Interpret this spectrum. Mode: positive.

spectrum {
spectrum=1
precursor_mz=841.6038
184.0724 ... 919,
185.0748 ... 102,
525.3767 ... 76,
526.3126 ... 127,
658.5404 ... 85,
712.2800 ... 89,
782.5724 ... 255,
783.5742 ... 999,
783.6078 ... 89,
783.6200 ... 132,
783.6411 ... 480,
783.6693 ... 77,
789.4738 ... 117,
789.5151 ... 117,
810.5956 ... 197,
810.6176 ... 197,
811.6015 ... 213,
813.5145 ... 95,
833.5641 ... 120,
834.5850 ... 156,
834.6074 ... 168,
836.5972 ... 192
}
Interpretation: Likely formula C46H82NO9P ([M+NH4]+, ion C46H86N2O9P+). It comes off at 6.9 min.
Peaks: 184.0724 C9H12O4+•; 526.3126 C24H49NO9P+; 658.5404 C41H72NO5+; 782.5724 C44H81NO8P+ loss of C2H5NO; 783.5742 C44H82NO8P+•; 811.6015 C45H84N2O8P+ loss of CH2O

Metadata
Source: Homo sapiens
Sample: method: positive mode; clinical group: stopped therapy within 6 months due to arthralgia; treatment: before aromatase inhibitor therapy; material: serum; time: baseline
Title: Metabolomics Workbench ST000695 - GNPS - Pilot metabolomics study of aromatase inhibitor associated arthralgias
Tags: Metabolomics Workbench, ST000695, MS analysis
